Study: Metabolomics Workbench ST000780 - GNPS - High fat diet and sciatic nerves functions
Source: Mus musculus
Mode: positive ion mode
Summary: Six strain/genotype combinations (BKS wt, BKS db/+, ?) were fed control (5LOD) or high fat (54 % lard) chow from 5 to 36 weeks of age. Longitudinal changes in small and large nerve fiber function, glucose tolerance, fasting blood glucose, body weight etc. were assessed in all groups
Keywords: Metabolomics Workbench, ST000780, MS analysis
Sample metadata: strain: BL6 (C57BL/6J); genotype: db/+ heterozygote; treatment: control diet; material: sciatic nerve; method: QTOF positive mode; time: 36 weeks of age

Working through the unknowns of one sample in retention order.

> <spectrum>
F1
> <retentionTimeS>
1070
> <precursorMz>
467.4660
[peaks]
112.112 <36> [C7H14N+]
129.139 <93> [C7H17N2+]
195.035 <45>
215.027 <33>
322.312 <206> [C21H40NO+ loss of C7H19N3]
393.383 <301> [C25H49N2O+ loss of C3H10N2]
449.026 <51>
450.279 <75>
458.796 <40>
467.468 <1000> [C28H59N4O+ precursor]
Likely the lipid FA 18:1 amide of spermine (C28H58N4O, [M+H]+).

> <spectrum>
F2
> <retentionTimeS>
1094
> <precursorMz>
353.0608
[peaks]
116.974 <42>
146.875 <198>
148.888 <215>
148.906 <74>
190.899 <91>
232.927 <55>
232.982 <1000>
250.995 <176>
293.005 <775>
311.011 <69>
Tentative formulas, best first: C14H13N2O9+ (52% of fragment height); C15H17N2O4S2+ (58% of fragment height). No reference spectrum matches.

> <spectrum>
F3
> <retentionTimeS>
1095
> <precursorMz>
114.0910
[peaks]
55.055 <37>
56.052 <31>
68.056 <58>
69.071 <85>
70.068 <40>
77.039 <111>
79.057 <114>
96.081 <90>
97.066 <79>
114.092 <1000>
Likely Caprolactam, OC1=NCCCCC1 (C6H11NO, [M+H]+).

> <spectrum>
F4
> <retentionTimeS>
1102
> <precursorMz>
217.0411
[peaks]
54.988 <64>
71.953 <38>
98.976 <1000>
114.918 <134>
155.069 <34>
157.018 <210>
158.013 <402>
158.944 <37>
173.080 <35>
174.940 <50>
Probably not a sample metabolite as such: iron adduct ion, FeC10H13N2+.

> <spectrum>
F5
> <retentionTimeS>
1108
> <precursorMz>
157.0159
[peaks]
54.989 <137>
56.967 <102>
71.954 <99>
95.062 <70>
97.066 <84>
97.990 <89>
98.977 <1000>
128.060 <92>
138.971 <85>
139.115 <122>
Reads as inorganic or metal-containing ion.

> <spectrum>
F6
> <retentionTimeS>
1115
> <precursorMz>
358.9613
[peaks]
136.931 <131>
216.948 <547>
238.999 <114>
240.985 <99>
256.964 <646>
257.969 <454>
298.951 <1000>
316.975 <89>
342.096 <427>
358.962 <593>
Reads as inorganic or metal-containing ion.

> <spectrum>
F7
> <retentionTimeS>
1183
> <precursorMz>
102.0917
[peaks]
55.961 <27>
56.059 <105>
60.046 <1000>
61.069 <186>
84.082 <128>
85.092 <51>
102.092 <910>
Tentative composition C5H12NO+. Much of the strong signal is not assigned to this ion.
